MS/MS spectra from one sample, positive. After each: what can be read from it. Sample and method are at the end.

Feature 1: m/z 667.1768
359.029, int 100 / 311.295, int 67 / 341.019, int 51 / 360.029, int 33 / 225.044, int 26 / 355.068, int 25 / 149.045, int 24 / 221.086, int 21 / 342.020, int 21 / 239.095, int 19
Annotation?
Reads as siloxane background ion. Elutes at 573 s.

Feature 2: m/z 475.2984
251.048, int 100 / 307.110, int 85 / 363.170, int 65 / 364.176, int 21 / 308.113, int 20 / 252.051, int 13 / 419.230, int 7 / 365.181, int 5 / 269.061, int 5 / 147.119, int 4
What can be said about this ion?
Tentatively bis(2,4-ditert-butylphenyl) hydrogen phosphate, CC(C)(C)c1ccc(OP(=O)(O)Oc2ccc(C(C)(C)C)cc2C(C)(C)C)c(C(C)(C)C)c1 (C28H43O4P, [M+H]+). A better scan would help confirm this. Elutes at 507 s.
Peak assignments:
251.048 C12H12O4P+
307.110 C16H20O4P+
Possible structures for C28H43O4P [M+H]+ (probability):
0.54 bis(2,4-ditert-butylphenyl) hydrogen phosphate, CC(C)(C)c1ccc(OP(=O)(O)Oc2ccc(C(C)(C)C)cc2C(C)(C)C)c(C(C)(C)C)c1
0.46 other

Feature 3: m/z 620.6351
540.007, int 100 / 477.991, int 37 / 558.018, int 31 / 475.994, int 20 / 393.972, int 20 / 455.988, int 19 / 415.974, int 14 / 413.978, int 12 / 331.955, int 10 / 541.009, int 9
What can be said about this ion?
Reads as inorganic or metal-containing ion. Elutes at 587 s.

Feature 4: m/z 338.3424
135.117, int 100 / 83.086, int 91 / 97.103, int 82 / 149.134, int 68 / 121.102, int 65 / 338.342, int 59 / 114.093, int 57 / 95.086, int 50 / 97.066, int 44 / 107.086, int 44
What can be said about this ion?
Ion C22H44NO+, likely [M+H]+ of C22H43NO; structure open. Elutes at 558 s.
Peak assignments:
83.086 C6H11+
95.086 C7H11+
97.066 C6H9O+
107.086 C8H11+
114.093 C6H12NO+
121.102 C9H13+
135.117 C10H15+
149.134 C11H17+
338.342 C22H44NO+ precursor

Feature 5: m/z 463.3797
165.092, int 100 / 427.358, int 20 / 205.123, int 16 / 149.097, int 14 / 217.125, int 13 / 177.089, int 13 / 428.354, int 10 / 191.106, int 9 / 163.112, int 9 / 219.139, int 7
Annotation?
Ion C29H51O4+, likely [M+H]+ of C29H50O4; structure open. A better scan would help confirm this. Elutes at 501 s.
Peak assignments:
149.097 C10H13O+
163.112 C11H15O+
165.092 C10H13O2+
205.123 C13H17O2+
219.139 C14H19O2+
427.358 C29H47O2+
Possible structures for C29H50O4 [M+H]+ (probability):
0.22 Cc1c(C)c2c(c(C)c1O)CCC(C)(CCCC(C)CCCC(C)(O)CCCC(C)(C)O)O2
0.08 Cc1c(C)c2c(c(C)c1O)CCC(C)(CCCC(C)CC(O)CC(C)CCCC(C)(C)O)O2
0.70 other

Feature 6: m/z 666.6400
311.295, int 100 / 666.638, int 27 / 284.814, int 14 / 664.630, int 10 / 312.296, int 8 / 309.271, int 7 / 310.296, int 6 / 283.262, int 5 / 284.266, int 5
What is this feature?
Reads as siloxane background ion. A better scan would help confirm this. Elutes at 560 s.

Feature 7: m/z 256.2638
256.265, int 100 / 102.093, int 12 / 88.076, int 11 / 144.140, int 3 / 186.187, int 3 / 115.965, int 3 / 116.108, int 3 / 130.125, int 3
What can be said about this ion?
Composition C16H34NO+; not identified further. A better scan would help confirm this. Elutes at 474 s.

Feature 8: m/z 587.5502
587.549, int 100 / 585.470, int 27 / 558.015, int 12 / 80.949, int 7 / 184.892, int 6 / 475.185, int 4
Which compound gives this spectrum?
Composition C36H72N2NaO2+; not identified further. This ion alone may not settle the call. Elutes at 596 s.

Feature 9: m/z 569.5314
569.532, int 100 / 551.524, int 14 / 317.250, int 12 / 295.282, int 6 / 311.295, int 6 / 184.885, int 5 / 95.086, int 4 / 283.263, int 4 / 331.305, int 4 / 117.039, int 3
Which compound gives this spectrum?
Ion formula probably C39H69O2+. A better scan would help confirm this. Elutes at 508 s.
Peak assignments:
95.086 C7H11+
283.263 C18H35O2+
311.295 C20H39O2+
317.250 C21H33O2+
551.524 C39H67O+
569.532 C39H69O2+ precursor
Possible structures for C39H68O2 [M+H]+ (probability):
0.16 CCCCC=CCC=CCC=CCCCCC1(CCCCCCCCC=CCC=CCCCCC)OC(C)C(C)O1
0.07 CCC(O)CC(C)=C(C)CCC(C)CCCC(C)CCCC=C(C)C=CC=C(C)C=CC1C(C)CC(O)CC1(C)C
0.04 CCCCCC=CCC=CCCCCCCC1(CCCCCCC=CCC=CCCCCC)OC2CC(C)CC2O1
0.73 other

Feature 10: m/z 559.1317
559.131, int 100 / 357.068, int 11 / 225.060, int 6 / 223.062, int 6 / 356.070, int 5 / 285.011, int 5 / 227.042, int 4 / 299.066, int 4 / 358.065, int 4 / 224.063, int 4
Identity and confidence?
Reads as siloxane background ion. A better scan would help confirm this. Elutes at 510 s.

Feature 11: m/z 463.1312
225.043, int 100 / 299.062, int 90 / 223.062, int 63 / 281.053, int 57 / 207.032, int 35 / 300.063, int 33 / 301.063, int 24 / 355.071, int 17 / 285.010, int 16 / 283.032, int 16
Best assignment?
No formula scored well. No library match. Elutes at 471 s.

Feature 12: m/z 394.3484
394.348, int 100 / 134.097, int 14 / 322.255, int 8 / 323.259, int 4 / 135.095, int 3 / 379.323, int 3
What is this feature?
[M+H]+ of C28H43N, probably DODPA, CC(C)(C)CC(C)(C)c1ccc(Nc2ccc(C(C)(C)CC(C)(C)C)cc2)cc1. Elutes at 598 s.
Peak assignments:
134.097 C9H12N+
322.255 C23H32N+ (*C(C)(C)c1ccc(Nc2ccc(C(C)(C)CC(C)(C)C)cc2)cc1)
394.348 C28H44N+ precursor
Possible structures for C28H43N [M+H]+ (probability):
0.70 DODPA, CC(C)(C)CC(C)(C)c1ccc(Nc2ccc(C(C)(C)CC(C)(C)C)cc2)cc1
0.12 CCCCCC(C)(C)c1ccc(Nc2ccc(C(C)(C)CCCCC)cc2)cc1
0.04 CCC(C)(C)C(C)(C)c1ccc(Nc2ccc(C(C)(C)C(C)(C)CC)cc2)cc1
0.14 other

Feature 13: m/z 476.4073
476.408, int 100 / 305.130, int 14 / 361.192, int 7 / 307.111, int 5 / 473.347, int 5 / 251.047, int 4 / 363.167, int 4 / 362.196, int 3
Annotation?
Composition C28H55NNaO3+; not identified further. This ion alone may not settle the call. Elutes at 557 s.

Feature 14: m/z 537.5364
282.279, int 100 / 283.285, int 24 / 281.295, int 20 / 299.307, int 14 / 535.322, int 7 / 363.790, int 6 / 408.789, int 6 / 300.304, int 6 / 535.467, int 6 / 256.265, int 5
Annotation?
[M+H]+ of C34H68N2O2; a weak lead is N-[2-(hexadecanoylamino)ethyl]hexadecanamide, CCCCCCCCCCCCCCCC(=O)NCCNC(=O)CCCCCCCCCCCCCCC or something close to it. A better scan would help confirm this. Elutes at 581 s.
Peak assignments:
256.265 C16H34NO+
282.279 C18H36NO+
299.307 C18H39N2O+
Possible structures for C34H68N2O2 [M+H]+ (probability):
0.56 N-[2-(hexadecanoylamino)ethyl]hexadecanamide, CCCCCCCCCCCCCCCC(=O)NCCNC(=O)CCCCCCCCCCCCCCC
0.03 2-hexyl-N-[2-(2-hexyldecanoylamino)ethyl]decanamide, CCCCCCCCC(CCCCCC)C(=O)NCCNC(=O)C(CCCCCC)CCCCCCCC
0.41 other

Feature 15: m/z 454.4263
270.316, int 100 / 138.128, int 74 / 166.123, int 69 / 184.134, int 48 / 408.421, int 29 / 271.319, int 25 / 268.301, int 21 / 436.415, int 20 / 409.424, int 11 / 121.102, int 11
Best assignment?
[M+H]+ of C28H55NO3; a weak lead is 10-(octadecylamino)-10-oxodecanoic acid, CCCCCCCCCCCCCCCCCCNC(=O)CCCCCCCCC(=O)O or something close to it. Elutes at 556 s.
Peak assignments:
121.102 C9H13+
138.128 C9H16N+
166.123 C10H16NO+
184.134 C10H18NO2+
268.301 C18H38N+
270.316 C18H40N+
408.421 C27H54NO+
436.415 C28H54NO2+
Possible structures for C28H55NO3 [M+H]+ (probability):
0.69 10-(octadecylamino)-10-oxodecanoic acid, CCCCCCCCCCCCCCCCCCNC(=O)CCCCCCCCC(=O)O
0.31 other

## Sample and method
Sample origin: Acinonyx jubatus
Instrument: maXis
Study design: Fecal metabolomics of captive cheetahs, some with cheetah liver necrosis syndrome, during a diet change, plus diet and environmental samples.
Run details: material: feces; health: unhealthy (liver necrosis syndrome or other condition)
Title: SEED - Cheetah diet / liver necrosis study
